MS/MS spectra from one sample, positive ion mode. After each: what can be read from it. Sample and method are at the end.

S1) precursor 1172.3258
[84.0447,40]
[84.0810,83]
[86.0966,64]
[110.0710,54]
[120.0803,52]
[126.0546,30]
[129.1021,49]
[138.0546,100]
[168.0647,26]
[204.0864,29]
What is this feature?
Low-mass fragments fit 138.0546 C7H8NO2+, 129.1021 C6H13N2O+, 126.0546 C6H8NO2+, 120.0803 C8H10N+, 110.0710 C5H8N3+, 86.0966 C5H12N+, 84.0810 C5H10N+, 84.0447 C4H6NO+. Commonly read as 120.0803 (phenylalanine immonium), 110.0710 (histidine immonium), 86.0966 (leucine or isoleucine immonium), though other structures fit. No formula scored well. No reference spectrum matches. tR 3.1 min.

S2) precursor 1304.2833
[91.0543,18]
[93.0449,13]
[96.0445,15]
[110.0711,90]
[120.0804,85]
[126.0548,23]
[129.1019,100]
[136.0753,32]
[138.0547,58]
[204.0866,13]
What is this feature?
Low-mass fragments fit 138.0547 C7H8NO2+, 136.0753 C8H10NO+, 129.1019 C6H13N2O+, 126.0548 C6H8NO2+, 120.0804 C8H10N+, 110.0711 C5H8N3+, 96.0445 C5H6NO+, 93.0449 C5H5N2+, 91.0543 C7H7+. Commonly read as 136.0753 (tyrosine immonium), 120.0804 (phenylalanine immonium), 110.0711 (histidine immonium), though other structures fit. No formula scored well. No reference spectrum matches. tR 3.1 min.

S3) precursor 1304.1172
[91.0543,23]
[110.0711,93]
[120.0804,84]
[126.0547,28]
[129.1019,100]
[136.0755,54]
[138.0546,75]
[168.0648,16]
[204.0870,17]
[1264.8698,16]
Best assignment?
Low-mass fragments fit 138.0546 C7H8NO2+, 136.0755 C8H10NO+, 129.1019 C6H13N2O+, 126.0547 C6H8NO2+, 120.0804 C8H10N+, 110.0711 C5H8N3+, 91.0543 C7H7+. Commonly read as 136.0755 (tyrosine immonium), 120.0804 (phenylalanine immonium), 110.0711 (histidine immonium), though other structures fit. No formula scored well. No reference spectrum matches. tR 3.1 min.

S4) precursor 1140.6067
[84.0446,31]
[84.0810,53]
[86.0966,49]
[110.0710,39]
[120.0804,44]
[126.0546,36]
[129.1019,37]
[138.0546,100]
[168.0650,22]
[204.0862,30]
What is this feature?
Low-mass fragments fit 168.0650 C8H10NO3+, 138.0546 C7H8NO2+, 129.1019 C6H13N2O+, 126.0546 C6H8NO2+, 120.0804 C8H10N+, 110.0710 C5H8N3+, 86.0966 C5H12N+, 84.0810 C5H10N+, 84.0446 C4H6NO+. Commonly read as 120.0804 (phenylalanine immonium), 110.0710 (histidine immonium), 86.0966 (leucine or isoleucine immonium), though other structures fit. No formula scored well. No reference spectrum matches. tR 3.1 min.

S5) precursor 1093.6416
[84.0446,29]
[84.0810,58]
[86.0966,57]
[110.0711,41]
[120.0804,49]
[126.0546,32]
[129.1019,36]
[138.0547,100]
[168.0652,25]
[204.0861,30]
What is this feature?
Low-mass fragments fit 168.0652 C8H10NO3+, 138.0547 C7H8NO2+, 129.1019 C6H13N2O+, 126.0546 C6H8NO2+, 120.0804 C8H10N+, 110.0711 C5H8N3+, 86.0966 C5H12N+, 84.0810 C5H10N+, 84.0446 C4H6NO+. Commonly read as 120.0804 (phenylalanine immonium), 110.0711 (histidine immonium), 86.0966 (leucine or isoleucine immonium), though other structures fit. No formula scored well. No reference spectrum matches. tR 3.1 min.

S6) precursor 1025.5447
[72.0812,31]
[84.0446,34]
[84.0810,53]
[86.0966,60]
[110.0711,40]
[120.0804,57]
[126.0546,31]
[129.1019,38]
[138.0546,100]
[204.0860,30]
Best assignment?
Low-mass fragments fit 138.0546 C7H8NO2+, 129.1019 C6H13N2O+, 126.0546 C6H8NO2+, 120.0804 C8H10N+, 110.0711 C5H8N3+, 86.0966 C5H12N+, 84.0810 C5H10N+, 84.0446 C4H6NO+, 72.0812 C4H10N+. Commonly read as 120.0804 (phenylalanine immonium), 110.0711 (histidine immonium), 86.0966 (leucine or isoleucine immonium), though other structures fit. No formula scored well. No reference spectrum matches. tR 3.1 min.

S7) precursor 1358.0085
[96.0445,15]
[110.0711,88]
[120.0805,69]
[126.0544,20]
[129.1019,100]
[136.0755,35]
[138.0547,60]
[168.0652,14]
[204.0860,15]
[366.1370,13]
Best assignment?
Low-mass fragments fit 168.0652 C8H10NO3+, 138.0547 C7H8NO2+, 136.0755 C8H10NO+, 129.1019 C6H13N2O+, 126.0544 C6H8NO2+, 120.0805 C8H10N+, 110.0711 C5H8N3+, 96.0445 C5H6NO+. Commonly read as 136.0755 (tyrosine immonium), 120.0805 (phenylalanine immonium), 110.0711 (histidine immonium), though other structures fit. No formula scored well. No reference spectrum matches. tR 3.1 min.

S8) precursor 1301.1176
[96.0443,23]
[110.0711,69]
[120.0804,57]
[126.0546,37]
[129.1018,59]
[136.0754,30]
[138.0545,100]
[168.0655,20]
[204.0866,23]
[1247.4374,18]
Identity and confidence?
Low-mass fragments fit 168.0655 C8H10NO3+, 138.0545 C7H8NO2+, 136.0754 C8H10NO+, 129.1018 C6H13N2O+, 126.0546 C6H8NO2+, 120.0804 C8H10N+, 110.0711 C5H8N3+, 96.0443 C5H6NO+. Commonly read as 136.0754 (tyrosine immonium), 120.0804 (phenylalanine immonium), 110.0711 (histidine immonium), though other structures fit. No formula scored well. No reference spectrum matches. tR 3.1 min.

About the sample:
Preparation in this study: Cell extracts analysed by UPLC (ACQUITY I-Class) coupled to Q Exactive HRMS/MS in positive ionisation mode; apolar metabolites focused.
Run details: method: positive mode LC-MS, Q Exactive; material: cancer cell extract; run type: medium control
Project: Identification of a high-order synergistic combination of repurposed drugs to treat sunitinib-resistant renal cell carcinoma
